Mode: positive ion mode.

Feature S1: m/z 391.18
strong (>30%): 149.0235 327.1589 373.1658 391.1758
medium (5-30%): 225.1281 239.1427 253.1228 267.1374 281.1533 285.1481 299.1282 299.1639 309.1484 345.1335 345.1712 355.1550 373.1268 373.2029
Not annotated. Retention time: 341 s.

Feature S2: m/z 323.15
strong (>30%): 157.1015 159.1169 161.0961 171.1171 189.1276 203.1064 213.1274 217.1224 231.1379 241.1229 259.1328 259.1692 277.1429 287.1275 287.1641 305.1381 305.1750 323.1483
Small ions: 171.1171 C13H15+, 159.1169 C12H15+. Retention time: 341 s.

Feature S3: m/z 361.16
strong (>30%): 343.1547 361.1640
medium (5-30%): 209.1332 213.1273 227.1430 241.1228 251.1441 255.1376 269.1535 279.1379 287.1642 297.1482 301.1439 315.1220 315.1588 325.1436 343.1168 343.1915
Not annotated. Retention time: 343 s.

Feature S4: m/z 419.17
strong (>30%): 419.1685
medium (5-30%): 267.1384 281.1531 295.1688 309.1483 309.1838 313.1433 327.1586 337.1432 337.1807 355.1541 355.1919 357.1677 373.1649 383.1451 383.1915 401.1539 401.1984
No confident match or formula. Retention time: 344 s.

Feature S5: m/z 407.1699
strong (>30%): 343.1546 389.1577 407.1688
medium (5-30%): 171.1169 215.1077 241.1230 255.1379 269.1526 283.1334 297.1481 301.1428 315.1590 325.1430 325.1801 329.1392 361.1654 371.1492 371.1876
Small ions: 171.1169 C13H15+. Retention time: 344 s.

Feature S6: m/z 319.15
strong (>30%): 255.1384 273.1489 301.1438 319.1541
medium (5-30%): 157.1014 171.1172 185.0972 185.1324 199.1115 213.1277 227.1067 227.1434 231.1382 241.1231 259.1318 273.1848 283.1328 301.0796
Unassigned. Retention time: 345 s.

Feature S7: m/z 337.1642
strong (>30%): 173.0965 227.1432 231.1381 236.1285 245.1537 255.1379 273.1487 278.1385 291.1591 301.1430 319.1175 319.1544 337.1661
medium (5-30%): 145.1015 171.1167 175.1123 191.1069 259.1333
Small ions: 171.1167 C13H15+. Retention time: 345 s.

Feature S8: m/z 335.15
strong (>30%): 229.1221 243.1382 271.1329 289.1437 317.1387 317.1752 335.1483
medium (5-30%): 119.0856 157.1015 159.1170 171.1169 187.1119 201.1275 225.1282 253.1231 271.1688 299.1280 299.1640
Small ions: 171.1169 C13H15+, 159.1170 C12H15+, 119.0856 C9H11+. Retention time: 345 s.

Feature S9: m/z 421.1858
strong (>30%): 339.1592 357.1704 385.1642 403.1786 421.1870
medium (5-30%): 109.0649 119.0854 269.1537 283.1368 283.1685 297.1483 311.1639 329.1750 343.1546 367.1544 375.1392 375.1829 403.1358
Small ions: 119.0854 C9H11+, 109.0649 C7H9O+. Retention time: 346 s.

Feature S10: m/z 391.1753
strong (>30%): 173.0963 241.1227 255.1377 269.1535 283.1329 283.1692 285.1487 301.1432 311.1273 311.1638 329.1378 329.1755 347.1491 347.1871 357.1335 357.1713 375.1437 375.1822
No annotation. Retention time: 347 s.

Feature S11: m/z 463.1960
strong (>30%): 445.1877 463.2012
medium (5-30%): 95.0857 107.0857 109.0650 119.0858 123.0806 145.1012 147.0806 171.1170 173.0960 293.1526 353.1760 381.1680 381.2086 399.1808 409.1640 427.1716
Small ions: 171.1170 C13H15+, 123.0806 C8H11O+, 119.0858 C9H11+, 109.0650 C7H9O+, 107.0857 C8H11+, 95.0857 C7H11+. Retention time: 347 s.

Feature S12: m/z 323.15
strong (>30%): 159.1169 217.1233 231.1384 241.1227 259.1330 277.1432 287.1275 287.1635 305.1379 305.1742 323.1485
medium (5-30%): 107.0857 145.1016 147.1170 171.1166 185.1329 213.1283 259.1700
Small ions: 171.1166 C13H15+, 159.1169 C12H15+, 147.1170 C11H15+, 107.0857 C8H11+. Retention time: 348 s.

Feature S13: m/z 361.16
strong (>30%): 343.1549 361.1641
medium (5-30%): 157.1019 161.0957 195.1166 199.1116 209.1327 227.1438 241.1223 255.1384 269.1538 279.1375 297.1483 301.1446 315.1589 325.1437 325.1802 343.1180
Unassigned. Retention time: 349 s.

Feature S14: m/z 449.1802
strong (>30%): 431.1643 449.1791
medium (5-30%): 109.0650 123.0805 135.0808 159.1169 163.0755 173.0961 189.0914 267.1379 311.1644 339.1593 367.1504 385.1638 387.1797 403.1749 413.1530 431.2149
Small ions: 159.1169 C12H15+, 135.0808 C9H11O+, 123.0805 C8H11O+, 109.0650 C7H9O+. Retention time: 349 s.

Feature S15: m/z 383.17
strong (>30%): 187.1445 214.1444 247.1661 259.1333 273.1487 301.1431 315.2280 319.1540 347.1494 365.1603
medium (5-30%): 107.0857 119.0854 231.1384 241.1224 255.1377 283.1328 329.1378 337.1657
Small ions: 119.0854 C9H11+, 107.0857 C8H11+. Retention time: 350 s.

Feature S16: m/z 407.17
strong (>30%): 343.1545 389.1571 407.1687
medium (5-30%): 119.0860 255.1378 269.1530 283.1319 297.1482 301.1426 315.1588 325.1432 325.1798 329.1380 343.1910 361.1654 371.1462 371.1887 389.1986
Small ions: 119.0860 C9H11+. Retention time: 350 s.

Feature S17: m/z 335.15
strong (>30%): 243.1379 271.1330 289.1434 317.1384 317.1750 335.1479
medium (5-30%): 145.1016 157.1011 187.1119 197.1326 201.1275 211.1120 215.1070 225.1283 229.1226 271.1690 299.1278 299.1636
No annotation. Retention time: 352 s.

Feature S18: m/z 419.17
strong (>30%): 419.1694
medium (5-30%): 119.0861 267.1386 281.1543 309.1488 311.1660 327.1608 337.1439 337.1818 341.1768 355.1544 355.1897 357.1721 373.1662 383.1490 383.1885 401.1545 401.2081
Small ions: 119.0861 C9H11+. Retention time: 352 s.

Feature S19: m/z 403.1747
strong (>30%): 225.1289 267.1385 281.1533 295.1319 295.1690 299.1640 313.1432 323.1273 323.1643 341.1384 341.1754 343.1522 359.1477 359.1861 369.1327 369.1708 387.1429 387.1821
Likely metal adduct ion. Estimated probability 0.76. Retention time: 353 s.

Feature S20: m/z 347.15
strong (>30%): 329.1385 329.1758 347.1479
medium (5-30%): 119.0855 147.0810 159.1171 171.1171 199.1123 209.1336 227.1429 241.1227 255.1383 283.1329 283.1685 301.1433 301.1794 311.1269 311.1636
Small ions: 171.1171 C13H15+, 159.1171 C12H15+, 119.0855 C9H11+. Retention time: 353 s.

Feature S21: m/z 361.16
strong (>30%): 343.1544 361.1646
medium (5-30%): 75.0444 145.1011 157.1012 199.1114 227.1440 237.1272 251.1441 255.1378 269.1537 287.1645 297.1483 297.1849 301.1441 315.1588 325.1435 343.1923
Small ions: 75.0444 C3H7O2+. Retention time: 355 s.

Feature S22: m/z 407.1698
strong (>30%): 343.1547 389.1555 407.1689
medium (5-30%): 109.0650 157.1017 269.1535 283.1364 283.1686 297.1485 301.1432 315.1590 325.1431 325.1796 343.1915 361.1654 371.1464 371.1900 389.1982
Small ions: 109.0650 C7H9O+. Retention time: 356 s.

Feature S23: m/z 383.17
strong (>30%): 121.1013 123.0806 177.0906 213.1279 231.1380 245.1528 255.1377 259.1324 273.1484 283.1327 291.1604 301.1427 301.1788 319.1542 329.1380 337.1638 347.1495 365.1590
Small ions: 123.0806 C8H11O+, 121.1013 C9H13+. Retention time: 356 s.

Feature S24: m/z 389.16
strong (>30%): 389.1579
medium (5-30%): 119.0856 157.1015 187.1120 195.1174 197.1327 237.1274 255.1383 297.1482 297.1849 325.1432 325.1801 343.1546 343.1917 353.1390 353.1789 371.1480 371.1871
Small ions: 119.0856 C9H11+. Retention time: 357 s.

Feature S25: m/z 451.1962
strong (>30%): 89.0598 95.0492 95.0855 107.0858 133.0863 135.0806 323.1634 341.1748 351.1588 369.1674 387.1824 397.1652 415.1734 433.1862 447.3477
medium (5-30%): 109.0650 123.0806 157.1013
Small ions: 135.0806 C9H11O+, 133.0863 C6H13O3+, 123.0806 C8H11O+, 109.0650 C7H9O+, 107.0858 C8H11+, 95.0855 C7H11+, 95.0492 C6H7O+, 89.0598 C4H9O2+. Retention time: 357 s.

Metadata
Source given for the study: environmental samples
Acquired on: Q Exactive
Method: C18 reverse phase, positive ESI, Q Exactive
Material: seawater dissolved organic matter
Extract: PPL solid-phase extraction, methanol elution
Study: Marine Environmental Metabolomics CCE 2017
